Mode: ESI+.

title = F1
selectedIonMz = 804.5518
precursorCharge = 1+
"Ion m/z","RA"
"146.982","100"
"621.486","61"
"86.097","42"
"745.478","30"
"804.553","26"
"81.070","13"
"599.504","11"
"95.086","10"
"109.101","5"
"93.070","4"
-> A weak lead: PC 36:4, C44H80NO8P, [M+Na]+. (p = 0.60). Elutes at 1219 s.
Peak formulas, by exact mass: 804.553 C44H80NNaO8P+ (precursor); 745.478 C41H71NaO8P+ loss of C3H9N; 146.982 C2H5NaO4P+; 109.101 C8H13+; 95.086 C7H11+; 93.070 C7H9+; 86.097 C5H12N+; 81.070 C6H9+

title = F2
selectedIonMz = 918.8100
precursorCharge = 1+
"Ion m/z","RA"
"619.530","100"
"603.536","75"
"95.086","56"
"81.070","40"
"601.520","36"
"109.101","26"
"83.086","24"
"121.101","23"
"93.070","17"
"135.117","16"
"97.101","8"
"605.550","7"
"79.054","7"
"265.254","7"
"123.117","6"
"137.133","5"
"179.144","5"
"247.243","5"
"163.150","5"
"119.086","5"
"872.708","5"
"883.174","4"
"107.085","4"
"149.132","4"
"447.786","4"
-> Best ion formula, uncertain: C57H108NO7+. Elutes at 1220 s.
Peak formulas, by exact mass: 619.530 C39H71O5+; 605.550 C39H73O4+; 603.536 C39H71O4+; 601.520 C39H69O4+; 265.254 C18H33O+; 247.243 C18H31+; 179.144 C12H19O+; 149.132 C11H17+; 137.133 C10H17+; 135.117 C10H15+; 123.117 C9H15+; 121.101 C9H13+; 119.086 C9H11+; 109.101 C8H13+; 107.085 C8H11+; 97.101 C7H13+; 95.086 C7H11+; 93.070 C7H9+; 83.086 C6H11+; 81.070 C6H9+; 79.054 C6H7+

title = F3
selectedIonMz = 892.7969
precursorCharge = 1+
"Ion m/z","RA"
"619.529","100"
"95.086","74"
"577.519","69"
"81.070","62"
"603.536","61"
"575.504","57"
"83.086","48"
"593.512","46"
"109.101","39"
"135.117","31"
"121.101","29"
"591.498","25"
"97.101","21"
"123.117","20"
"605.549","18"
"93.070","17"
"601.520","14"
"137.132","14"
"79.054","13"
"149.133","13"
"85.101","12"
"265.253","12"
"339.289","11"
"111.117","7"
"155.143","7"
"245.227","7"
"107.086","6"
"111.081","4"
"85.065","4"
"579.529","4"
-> Best ion formula, uncertain: C55H106NO7+. Elutes at 1229 s.
Peak formulas, by exact mass: 619.529 C39H71O5+; 605.549 C39H73O4+; 603.536 C39H71O4+; 593.512 C37H69O5+; 591.498 C37H67O5+; 577.519 C37H69O4+; 575.504 C37H67O4+; 339.289 C21H39O3+; 265.253 C18H33O+; 245.227 C18H29+; 155.143 C10H19O+; 149.133 C11H17+; 137.132 C10H17+; 135.117 C10H15+; 123.117 C9H15+; 121.101 C9H13+; 111.117 C8H15+; 111.081 C7H11O+; 109.101 C8H13+; 107.086 C8H11+; 97.101 C7H13+; 95.086 C7H11+; 93.070 C7H9+; 85.101 C6H13+; 85.065 C5H9O+; 83.086 C6H11+; 81.070 C6H9+; 79.054 C6H7+

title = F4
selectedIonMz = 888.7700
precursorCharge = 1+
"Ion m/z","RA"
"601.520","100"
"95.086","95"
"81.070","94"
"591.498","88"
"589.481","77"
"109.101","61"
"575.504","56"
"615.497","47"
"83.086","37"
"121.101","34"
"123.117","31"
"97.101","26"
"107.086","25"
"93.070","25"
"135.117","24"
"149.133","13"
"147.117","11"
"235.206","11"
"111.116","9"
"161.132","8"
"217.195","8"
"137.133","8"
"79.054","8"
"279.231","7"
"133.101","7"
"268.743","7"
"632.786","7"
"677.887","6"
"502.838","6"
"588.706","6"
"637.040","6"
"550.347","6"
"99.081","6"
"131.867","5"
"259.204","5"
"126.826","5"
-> Best ion formula, uncertain: C55H102NO7+. Elutes at 1225 s.
Peak formulas, by exact mass: 615.497 C39H67O5+; 601.520 C39H69O4+; 591.498 C37H67O5+; 589.481 C37H65O5+; 575.504 C37H67O4+; 279.231 C18H31O2+; 259.204 C18H27O+; 235.206 C16H27O+; 217.195 C16H25+; 161.132 C12H17+; 149.133 C11H17+; 147.117 C11H15+; 137.133 C10H17+; 135.117 C10H15+; 133.101 C10H13+; 123.117 C9H15+; 121.101 C9H13+; 111.116 C8H15+; 109.101 C8H13+; 107.086 C8H11+; 99.081 C6H11O+; 97.101 C7H13+; 95.086 C7H11+; 93.070 C7H9+; 83.086 C6H11+; 81.070 C6H9+; 79.054 C6H7+

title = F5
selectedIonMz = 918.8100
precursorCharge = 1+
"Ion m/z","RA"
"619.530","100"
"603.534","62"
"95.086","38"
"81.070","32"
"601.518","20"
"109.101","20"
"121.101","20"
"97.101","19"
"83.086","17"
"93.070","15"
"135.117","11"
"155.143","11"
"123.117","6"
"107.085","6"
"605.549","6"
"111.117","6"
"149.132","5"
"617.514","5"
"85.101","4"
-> Best ion formula, uncertain: C57H108NO7+. Elutes at 1226 s.
Peak formulas, by exact mass: 619.530 C39H71O5+; 617.514 C39H69O5+; 605.549 C39H73O4+; 603.534 C39H71O4+; 601.518 C39H69O4+; 155.143 C10H19O+; 149.132 C11H17+; 135.117 C10H15+; 123.117 C9H15+; 121.101 C9H13+; 111.117 C8H15+; 109.101 C8H13+; 107.085 C8H11+; 97.101 C7H13+; 95.086 C7H11+; 93.070 C7H9+; 85.101 C6H13+; 83.086 C6H11+; 81.070 C6H9+

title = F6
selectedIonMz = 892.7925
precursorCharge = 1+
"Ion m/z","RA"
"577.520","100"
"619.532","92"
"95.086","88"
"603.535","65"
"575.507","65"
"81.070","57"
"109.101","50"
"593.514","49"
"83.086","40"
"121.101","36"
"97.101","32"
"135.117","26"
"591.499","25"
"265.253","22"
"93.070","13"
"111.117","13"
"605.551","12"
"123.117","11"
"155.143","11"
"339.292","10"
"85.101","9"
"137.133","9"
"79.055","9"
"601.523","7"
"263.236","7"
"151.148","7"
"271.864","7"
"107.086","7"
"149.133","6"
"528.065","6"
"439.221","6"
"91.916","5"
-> Best ion formula, uncertain: C55H106NO7+. Elutes at 1220 s.
Peak formulas, by exact mass: 619.532 C39H71O5+; 605.551 C39H73O4+; 603.535 C39H71O4+; 593.514 C37H69O5+; 591.499 C37H67O5+; 577.520 C37H69O4+; 575.507 C37H67O4+; 265.253 C18H33O+; 263.236 C18H31O+; 155.143 C10H19O+; 151.148 C11H19+; 149.133 C11H17+; 137.133 C10H17+; 135.117 C10H15+; 123.117 C9H15+; 121.101 C9H13+; 111.117 C8H15+; 109.101 C8H13+; 107.086 C8H11+; 97.101 C7H13+; 95.086 C7H11+; 93.070 C7H9+; 85.101 C6H13+; 83.086 C6H11+; 81.070 C6H9+; 79.055 C6H7+

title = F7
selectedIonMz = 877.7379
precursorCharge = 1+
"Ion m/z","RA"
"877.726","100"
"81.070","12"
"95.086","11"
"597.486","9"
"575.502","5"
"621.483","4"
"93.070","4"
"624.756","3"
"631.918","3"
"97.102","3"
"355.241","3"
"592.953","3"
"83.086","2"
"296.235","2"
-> By mass alone: 97.102 C7H13+, 95.086 C7H11+, 93.070 C7H9+, 83.086 C6H11+, 81.070 C6H9+. No confident formula. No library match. Elutes at 1216 s.

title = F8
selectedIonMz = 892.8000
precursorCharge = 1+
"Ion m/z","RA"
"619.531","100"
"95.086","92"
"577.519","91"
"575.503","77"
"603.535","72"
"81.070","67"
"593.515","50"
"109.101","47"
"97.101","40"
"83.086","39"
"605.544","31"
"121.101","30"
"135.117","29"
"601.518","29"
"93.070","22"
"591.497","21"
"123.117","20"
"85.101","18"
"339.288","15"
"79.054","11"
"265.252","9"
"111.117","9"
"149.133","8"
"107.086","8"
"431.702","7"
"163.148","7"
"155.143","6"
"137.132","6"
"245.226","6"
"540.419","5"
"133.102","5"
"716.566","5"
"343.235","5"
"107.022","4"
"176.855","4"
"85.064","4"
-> Best ion formula, uncertain: C55H106NO7+. Elutes at 1224 s.
Peak formulas, by exact mass: 619.531 C39H71O5+; 603.535 C39H71O4+; 593.515 C37H69O5+; 591.497 C37H67O5+; 577.519 C37H69O4+; 575.503 C37H67O4+; 339.288 C21H39O3+; 265.252 C18H33O+; 245.226 C18H29+; 163.148 C12H19+; 155.143 C10H19O+; 149.133 C11H17+; 137.132 C10H17+; 135.117 C10H15+; 133.102 C10H13+; 123.117 C9H15+; 121.101 C9H13+; 111.117 C8H15+; 109.101 C8H13+; 107.086 C8H11+; 97.101 C7H13+; 95.086 C7H11+; 93.070 C7H9+; 85.101 C6H13+; 85.064 C5H9O+; 83.086 C6H11+; 81.070 C6H9+; 79.054 C6H7+

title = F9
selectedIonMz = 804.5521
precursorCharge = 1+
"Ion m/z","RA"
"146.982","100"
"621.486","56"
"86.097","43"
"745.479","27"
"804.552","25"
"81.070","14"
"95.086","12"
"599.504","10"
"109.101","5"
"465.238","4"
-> A weak lead: PC 36:4, C44H80NO8P, [M+Na]+. (p = 0.59). Elutes at 1224 s.
Peak formulas, by exact mass: 804.552 C44H80NNaO8P+ (precursor); 745.479 C41H71NaO8P+ loss of C3H9N; 146.982 C2H5NaO4P+; 109.101 C8H13+; 95.086 C7H11+; 86.097 C5H12N+; 81.070 C6H9+

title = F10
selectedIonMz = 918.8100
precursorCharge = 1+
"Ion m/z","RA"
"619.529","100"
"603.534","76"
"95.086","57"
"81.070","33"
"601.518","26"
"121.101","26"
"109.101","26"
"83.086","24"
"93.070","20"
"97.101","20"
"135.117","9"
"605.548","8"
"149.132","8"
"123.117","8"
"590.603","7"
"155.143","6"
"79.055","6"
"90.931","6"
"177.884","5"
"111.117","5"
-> Best ion formula, uncertain: C57H108NO7+. Elutes at 1218 s.
Peak formulas, by exact mass: 619.529 C39H71O5+; 605.548 C39H73O4+; 603.534 C39H71O4+; 601.518 C39H69O4+; 155.143 C10H19O+; 149.132 C11H17+; 135.117 C10H15+; 123.117 C9H15+; 121.101 C9H13+; 111.117 C8H15+; 109.101 C8H13+; 97.101 C7H13+; 95.086 C7H11+; 93.070 C7H9+; 83.086 C6H11+; 81.070 C6H9+; 79.055 C6H7+

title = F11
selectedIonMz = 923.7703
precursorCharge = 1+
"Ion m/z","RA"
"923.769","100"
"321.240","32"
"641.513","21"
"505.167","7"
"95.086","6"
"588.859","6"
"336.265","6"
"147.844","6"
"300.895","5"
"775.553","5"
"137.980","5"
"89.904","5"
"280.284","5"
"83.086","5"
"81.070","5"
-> Best ion formula, uncertain: C57H104NaO7+. Elutes at 1229 s.
Peak formulas, by exact mass: 923.769 C57H104NaO7+ (precursor); 321.240 C18H34NaO3+; 95.086 C7H11+; 83.086 C6H11+; 81.070 C6H9+

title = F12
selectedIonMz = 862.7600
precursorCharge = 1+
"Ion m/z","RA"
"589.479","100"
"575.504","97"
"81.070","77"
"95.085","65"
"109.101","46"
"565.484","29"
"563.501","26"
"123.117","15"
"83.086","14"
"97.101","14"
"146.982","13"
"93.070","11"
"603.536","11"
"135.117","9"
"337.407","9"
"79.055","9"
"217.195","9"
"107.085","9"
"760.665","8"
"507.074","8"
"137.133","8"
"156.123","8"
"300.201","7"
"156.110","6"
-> By mass alone: 137.133 C10H17+, 135.117 C10H15+, 123.117 C9H15+, 109.101 C8H13+, 107.085 C8H11+, 97.101 C7H13+, 95.085 C7H11+, 93.070 C7H9+, 83.086 C6H11+, 81.070 C6H9+, 79.055 C6H7+. No confident formula. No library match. Elutes at 1229 s.

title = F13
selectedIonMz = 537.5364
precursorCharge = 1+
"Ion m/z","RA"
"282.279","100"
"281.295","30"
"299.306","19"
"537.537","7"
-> Tentatively N-[2-(hexadecanoylamino)ethyl]hexadecanamide, CCCCCCCCCCCCCCCC(=O)NCCNC(=O)CCCCCCCCCCCCCCC or a related isomer (C34H68N2O2, [M+H]+). Likely class: Fatty Acyls. (p = 0.58). Elutes at 1225 s.
Possible structures for C34H68N2O2 [M+H]+ (probability): N-[2-(hexadecanoylamino)ethyl]hexadecanamide, CCCCCCCCCCCCCCCC(=O)NCCNC(=O)CCCCCCCCCCCCCCC 58%; 2-hexyl-N-[2-(2-hexyldecanoylamino)ethyl]decanamide, CCCCCCCCC(CCCCCC)C(=O)NCCNC(=O)C(CCCCCC)CCCCCCCC 4%; not listed 38%
Peak formulas, by exact mass: 537.537 C34H69N2O2+ (precursor); 299.306 C18H39N2O+; 282.279 C18H36NO+; 281.295 C18H37N2+

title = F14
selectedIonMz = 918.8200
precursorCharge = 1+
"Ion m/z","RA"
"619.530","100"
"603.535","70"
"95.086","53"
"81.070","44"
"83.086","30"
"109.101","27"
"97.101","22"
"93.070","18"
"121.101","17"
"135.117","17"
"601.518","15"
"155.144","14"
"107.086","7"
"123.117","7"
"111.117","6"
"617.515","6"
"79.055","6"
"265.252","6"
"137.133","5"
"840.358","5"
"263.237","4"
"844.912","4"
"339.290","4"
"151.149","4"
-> By mass alone: 155.144 C10H19O+, 135.117 C10H15+, 123.117 C9H15+, 121.101 C9H13+, 111.117 C8H15+, 109.101 C8H13+, 107.086 C8H11+, 97.101 C7H13+, 95.086 C7H11+, 93.070 C7H9+, 83.086 C6H11+, 81.070 C6H9+, 79.055 C6H7+. No confident formula. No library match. Elutes at 1226 s.

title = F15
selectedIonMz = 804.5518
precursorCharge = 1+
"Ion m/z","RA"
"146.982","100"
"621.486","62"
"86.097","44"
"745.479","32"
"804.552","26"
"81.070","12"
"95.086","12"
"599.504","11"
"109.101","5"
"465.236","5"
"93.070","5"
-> A weak lead: PC 36:4, C44H80NO8P, [M+Na]+. (p = 0.59). Elutes at 1230 s.
Peak formulas, by exact mass: 804.552 C44H80NNaO8P+ (precursor); 745.479 C41H71NaO8P+ loss of C3H9N; 146.982 C2H5NaO4P+; 109.101 C8H13+; 95.086 C7H11+; 93.070 C7H9+; 86.097 C5H12N+; 81.070 C6H9+

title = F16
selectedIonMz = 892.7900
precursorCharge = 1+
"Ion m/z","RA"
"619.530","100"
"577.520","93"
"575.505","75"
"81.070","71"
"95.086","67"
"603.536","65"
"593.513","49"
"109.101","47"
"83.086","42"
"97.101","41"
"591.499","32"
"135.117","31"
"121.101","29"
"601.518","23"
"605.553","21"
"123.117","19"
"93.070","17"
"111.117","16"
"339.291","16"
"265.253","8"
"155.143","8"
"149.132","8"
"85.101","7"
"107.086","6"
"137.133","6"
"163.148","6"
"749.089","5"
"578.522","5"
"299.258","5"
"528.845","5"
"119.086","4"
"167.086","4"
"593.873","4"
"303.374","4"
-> Ion C55H106NO7+, likely [M+NH4]+ of C55H102O7; structure open. Likely class: Glycerolipids. (p = 0.92). Elutes at 1224 s.
Peak formulas, by exact mass: 619.530 C39H71O5+; 605.553 C39H73O4+; 603.536 C39H71O4+; 593.513 C37H69O5+; 591.499 C37H67O5+; 577.520 C37H69O4+; 575.505 C37H67O4+; 339.291 C21H39O3+; 299.258 C18H35O3+; 265.253 C18H33O+; 167.086 C13H11+; 163.148 C12H19+; 155.143 C10H19O+; 149.132 C11H17+; 137.133 C10H17+; 135.117 C10H15+; 123.117 C9H15+; 121.101 C9H13+; 119.086 C9H11+; 111.117 C8H15+; 109.101 C8H13+; 107.086 C8H11+; 97.101 C7H13+; 95.086 C7H11+; 93.070 C7H9+; 85.101 C6H13+; 83.086 C6H11+; 81.070 C6H9+

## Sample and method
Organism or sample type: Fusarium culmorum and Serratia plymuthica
Acquired on: Q-Exactive
Study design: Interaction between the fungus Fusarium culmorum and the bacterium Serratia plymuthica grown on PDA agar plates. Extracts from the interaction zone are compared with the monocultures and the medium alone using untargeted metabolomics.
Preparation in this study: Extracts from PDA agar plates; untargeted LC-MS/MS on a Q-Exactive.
Run details: medium: PDA agar; treatment: co-culture interaction zone
Project: Fusarium - Serratia Interaction
